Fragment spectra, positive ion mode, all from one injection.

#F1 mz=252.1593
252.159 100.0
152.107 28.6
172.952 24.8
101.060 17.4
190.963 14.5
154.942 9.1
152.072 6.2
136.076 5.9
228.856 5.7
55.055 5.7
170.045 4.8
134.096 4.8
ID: Ion formula probably C14H22NO3+. It comes off at 1.1 min.

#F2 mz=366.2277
366.230 100.0 precursor
248.164 11.1 C15H22NO2+
266.175 9.9 C15H24NO3+
230.154 7.9 C15H20NO+
137.046 5.8
101.060 5.1 C5H9O2+
55.055 5.0 C4H7+
173.129 3.0
83.049 2.5 C5H7O+
84.081 2.0 C5H10N+
348.222 1.5
120.081 1.4 C8H10N+
363.691 1.3
190.862 1.2
59.050 1.1 C3H7O+
267.179 1.1
180.067 1.1
114.998 1.0
62.944 0.9
ID: Ion formula probably C20H32NO5+. It comes off at 3.0 min.

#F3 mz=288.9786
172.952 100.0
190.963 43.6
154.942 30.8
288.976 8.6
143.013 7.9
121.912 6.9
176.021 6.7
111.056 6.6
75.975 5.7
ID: Reads as inorganic or metal-containing ion. It comes off at 1.8 min.

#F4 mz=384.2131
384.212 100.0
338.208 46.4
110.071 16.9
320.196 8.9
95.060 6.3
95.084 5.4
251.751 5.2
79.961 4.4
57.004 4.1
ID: Precursor loses CH2O2 to 338.208, CH2O2 + H2O to 320.196. Formula candidates: C18H30N3O6+ (65% of fragment height). The first would be C18H29N3O6 as [M+H]+. If C18H30N3O6+: peaks explained: 338.208 C17H28N3O4+, 320.196 C17H26N3O3+, 110.071 C5H8N3+, 95.060 C5H7N2+. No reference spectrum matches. It comes off at 2.2 min.

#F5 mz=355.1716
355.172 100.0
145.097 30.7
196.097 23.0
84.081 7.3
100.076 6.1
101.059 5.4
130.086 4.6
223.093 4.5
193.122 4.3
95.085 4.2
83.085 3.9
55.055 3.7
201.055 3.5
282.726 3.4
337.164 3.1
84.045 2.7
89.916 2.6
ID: By mass alone: 145.097 C6H13N2O2+, 130.086 C6H12NO2+, 101.059 C5H9O2+, 100.076 C5H10NO+, 95.085 C7H11+, 84.081 C5H10N+, 83.085 C6H11+, 55.055 C4H7+. Formula candidates: C13H27N2O9+ (72% of fragment height). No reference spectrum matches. It comes off at 3.1 min.

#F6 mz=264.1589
264.160 100.0 precursor
234.149 13.6 C14H20NO2+
202.160 13.4 C14H20N+
216.139 8.9 C14H18NO+
247.077 8.5
105.070 7.4 C8H9+
93.070 7.2 C7H9+
79.055 7.1 C6H7+
55.055 6.6 C4H7+
119.085 6.2 C9H11+
164.143 5.6 C11H18N+
246.076 5.3
215.789 5.3
121.065 4.9 C8H9O+
145.102 4.8 C11H13+
147.080 4.8 C10H11O+
253.942 4.8
81.070 4.8 C6H9+
121.101 4.7 C9H13+
109.066 4.7 C7H9O+
107.049 4.7 C7H7O+
190.088 4.5
ID: Ion formula probably C15H22NO3+. It comes off at 3.1 min.

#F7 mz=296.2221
252.196 100.0 C15H26NO2+
296.222 73.4 precursor
123.044 8.2 C7H7O2+
253.199 8.2
278.139 6.3
126.092 5.3 C7H12NO+
209.079 3.0
279.066 2.6
81.070 2.5
278.090 2.4
152.144 2.3
180.102 2.3
72.081 2.0
107.049 2.0
277.140 2.0
278.173 1.9
101.060 1.9
154.086 1.8
157.120 1.6
75.073 1.4
71.908 1.4
149.059 1.3
ID: Ion formula probably C17H30NO3+. It comes off at 2.9 min.

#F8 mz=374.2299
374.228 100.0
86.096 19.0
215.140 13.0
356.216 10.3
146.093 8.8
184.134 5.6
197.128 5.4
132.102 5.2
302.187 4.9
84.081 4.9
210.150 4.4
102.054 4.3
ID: By mass alone: 146.093 C5H12N3O2+, 132.102 C6H14NO2+, 86.096 C5H12N+, 84.081 C5H10N+. No confident formula. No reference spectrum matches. It comes off at 2.7 min.

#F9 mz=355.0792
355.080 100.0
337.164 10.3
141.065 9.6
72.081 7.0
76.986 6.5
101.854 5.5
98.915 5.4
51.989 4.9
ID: The ion is C17H16NaO7+. Another ion of the same compound would help confirm this. It comes off at 2.6 min.

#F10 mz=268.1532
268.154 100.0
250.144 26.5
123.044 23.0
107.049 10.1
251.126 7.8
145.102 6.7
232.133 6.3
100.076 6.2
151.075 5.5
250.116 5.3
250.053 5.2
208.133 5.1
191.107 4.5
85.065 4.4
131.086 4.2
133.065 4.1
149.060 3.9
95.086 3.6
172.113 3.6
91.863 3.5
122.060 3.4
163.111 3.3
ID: Precursor loses NH3 to 251.126, 2 H2O to 232.133, C2H4O2 to 208.133. By mass alone: 163.111 C11H15O+, 145.102 C11H13+, 131.086 C10H11+, 123.044 C7H7O2+, 122.060 C7H8NO+, 107.049 C7H7O+, 100.076 C5H10NO+, 95.086 C7H11+. No confident formula. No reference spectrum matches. It comes off at 2.8 min.

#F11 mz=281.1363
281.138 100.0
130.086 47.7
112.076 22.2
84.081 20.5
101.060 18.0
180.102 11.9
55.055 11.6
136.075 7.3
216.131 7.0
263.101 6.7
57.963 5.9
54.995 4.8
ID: By mass alone: 136.075 C8H10NO+, 130.086 C6H12NO2+, 112.076 C6H10NO+, 101.060 C5H9O2+, 84.081 C5H10N+, 55.055 C4H7+. No confident formula. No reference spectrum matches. It comes off at 0.7 min.

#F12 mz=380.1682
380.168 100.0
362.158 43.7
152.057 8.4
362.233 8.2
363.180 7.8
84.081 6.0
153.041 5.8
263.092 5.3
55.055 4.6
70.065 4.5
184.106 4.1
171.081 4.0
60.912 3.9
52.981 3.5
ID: Precursor loses H2O to 362.158. Formula candidates: C17H27NNaO7+ (44% of fragment height). The first would be C17H27NO7 as [M+Na]+. If C17H27NNaO7+: assigned ions: 362.158 C17H25NNaO6+, 263.092 C14H15O5+, 171.081 C12H11O+, 84.081 C5H10N+, 70.065 C4H8N+, 55.055 C4H7+. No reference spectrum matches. It comes off at 2.9 min.

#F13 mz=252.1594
252.160 100.0 precursor
136.062 40.7
172.952 39.1
152.107 34.9 C9H14NO+
101.060 24.9 C5H9O2+
152.070 22.7 C8H10NO2+
55.055 18.6 C4H7+
190.963 16.9
166.086 15.6 C9H12NO2+
70.065 15.2 C4H8N+
234.113 13.5
137.046 12.6
72.081 11.2 C4H10N+
154.942 9.9
134.096 8.9 C9H12N+
149.060 8.0 C9H9O2+
87.044 7.8 C4H7O2+
83.050 7.7 C5H7O+
120.081 6.9 C8H10N+
165.103 6.8
235.106 6.1
150.055 5.9 C8H8NO2+
ID: Ion formula probably C14H22NO3+. It comes off at 0.6 min.

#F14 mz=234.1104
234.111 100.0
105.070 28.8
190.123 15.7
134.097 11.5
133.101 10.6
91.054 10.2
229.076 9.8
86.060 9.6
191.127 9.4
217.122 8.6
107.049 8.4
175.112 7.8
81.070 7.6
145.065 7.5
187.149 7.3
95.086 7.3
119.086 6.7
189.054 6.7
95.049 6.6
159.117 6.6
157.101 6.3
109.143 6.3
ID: By mass alone: 157.101 C12H13+, 134.097 C9H12N+, 133.101 C10H13+, 119.086 C9H11+, 107.049 C7H7O+, 105.070 C8H9+, 95.086 C7H11+, 95.049 C6H7O+, 91.054 C7H7+, 86.060 C4H8NO+, 81.070 C6H9+. No confident formula. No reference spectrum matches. It comes off at 2.8 min.

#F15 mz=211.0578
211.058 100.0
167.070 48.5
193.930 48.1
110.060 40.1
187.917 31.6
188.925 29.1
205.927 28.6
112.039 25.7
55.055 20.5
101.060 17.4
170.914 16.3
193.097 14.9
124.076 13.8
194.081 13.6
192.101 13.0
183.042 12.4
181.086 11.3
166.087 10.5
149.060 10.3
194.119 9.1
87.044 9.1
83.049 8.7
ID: By mass alone: 101.060 C5H9O2+, 87.044 C4H7O2+, 83.049 C5H7O+. No confident formula. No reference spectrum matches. It comes off at 0.7 min.

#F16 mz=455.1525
347.095 100.0 C12H20NaO10+
455.152 90.3 precursor
185.042 40.2 C6H10NaO5+
172.940 7.0
66.952 5.5
ID: Ion C19H28NaO11+, likely [M+Na]+ of C19H28O11; structure open. It comes off at 2.2 min.
Chance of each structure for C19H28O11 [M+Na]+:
  OCC1OC(OC2C(CO)OC(OCc3ccccc3)C(O)C2O)C(O)C(O)C1O, p=10%
  Cc1ccc(OC2OC(COC3OC(CO)C(O)C(O)C3O)C(O)C(O)C2O)cc1 (in silico), p=7%
  Cc1ccc(OC2OC(CO)C(O)C(OC3OC(CO)C(O)C(O)C3O)C2O)cc1 (in silico), p=3%
  not listed, p=80%

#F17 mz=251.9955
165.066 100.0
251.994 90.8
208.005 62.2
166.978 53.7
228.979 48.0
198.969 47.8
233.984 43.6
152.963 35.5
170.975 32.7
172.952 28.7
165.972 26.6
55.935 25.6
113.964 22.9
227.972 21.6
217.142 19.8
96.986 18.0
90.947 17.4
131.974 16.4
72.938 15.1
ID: Reads as inorganic or metal-containing ion. It comes off at 1.7 min.

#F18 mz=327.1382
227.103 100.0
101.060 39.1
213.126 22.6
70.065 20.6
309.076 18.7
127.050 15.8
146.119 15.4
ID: By mass alone: 127.050 C5H7N2O2+, 101.060 C5H9O2+, 70.065 C4H8N+. No confident formula. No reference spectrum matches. It comes off at 0.7 min.

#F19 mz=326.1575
326.158 100.0 precursor
126.091 41.6 C7H12NO+
140.032 15.5 C4H7NNaO3+
83.086 11.3 C6H11+
308.147 7.8 C14H23NNaO5+
127.095 6.4
182.081 4.7 C9H12NO3+
123.044 4.3 C7H7O2+
165.055 4.3 C9H9O3+
281.080 4.0
55.055 4.0 C4H7+
209.115 3.9 C10H18NaO3+
136.075 3.3 C8H10NO+
121.029 3.3 C7H5O2+
308.186 3.2
237.110 3.2 C11H18NaO4+
137.059 3.1 C8H9O2+
309.078 2.5
81.070 2.5 C6H9+
263.070 2.3
84.089 2.2
310.661 2.1
ID: Ion formula probably C14H25NNaO6+. It comes off at 2.9 min.

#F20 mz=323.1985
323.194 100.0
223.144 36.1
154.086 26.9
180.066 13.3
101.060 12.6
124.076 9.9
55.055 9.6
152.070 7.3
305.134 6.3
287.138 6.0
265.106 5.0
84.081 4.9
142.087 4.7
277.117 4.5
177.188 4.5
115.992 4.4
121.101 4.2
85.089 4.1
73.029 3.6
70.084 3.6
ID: By mass alone: 154.086 C8H12NO2+, 124.076 C7H10NO+, 121.101 C9H13+, 101.060 C5H9O2+, 84.081 C5H10N+, 55.055 C4H7+. No confident formula. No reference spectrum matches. It comes off at 2.5 min.

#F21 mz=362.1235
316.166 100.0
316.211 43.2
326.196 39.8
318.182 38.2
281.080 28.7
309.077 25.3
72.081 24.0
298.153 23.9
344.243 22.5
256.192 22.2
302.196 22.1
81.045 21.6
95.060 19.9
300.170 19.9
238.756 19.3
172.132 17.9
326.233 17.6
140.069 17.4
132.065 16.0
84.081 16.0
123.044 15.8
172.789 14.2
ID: By mass alone: 123.044 C7H7O2+, 95.060 C5H7N2+, 84.081 C5H10N+, 81.045 C4H5N2+, 72.081 C4H10N+. No confident formula. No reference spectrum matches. It comes off at 2.5 min.

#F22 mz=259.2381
259.238 100.0 precursor
140.143 32.3 C9H18N+
241.227 26.9 C14H29N2O+
84.081 17.9 C5H10N+
86.097 16.0 C5H12N+
170.154 9.6 C10H20NO+
242.174 8.8
72.081 8.2 C4H10N+
158.154 7.6 C9H20NO+
199.180 6.5 C11H23N2O+
86.060 4.8 C4H8NO+
224.164 4.7
157.170 4.5 C9H21N2+
137.044 4.4
251.975 4.0
221.802 4.0
212.984 3.8
82.113 3.8
195.245 3.6
57.070 3.5 C4H9+
150.139 3.2
ID: Ion C14H31N2O2+, likely [M+H]+ of C14H30N2O2; structure open. It comes off at 2.3 min.

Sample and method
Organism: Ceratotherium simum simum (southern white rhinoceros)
Instrument: Q Exactive
Preparation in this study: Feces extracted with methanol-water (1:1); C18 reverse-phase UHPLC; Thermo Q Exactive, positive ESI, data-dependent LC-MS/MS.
This injection: health: healthy; latitude and longitude as deposited: 32.88 N, 117.23 W; setting: zoo; sex: female; extract: methanol-water (1:1); material: feces; method: C18 reverse phase, positive ESI, Q Exactive
Project: SD Zoo - Rhino fecal samples 2019
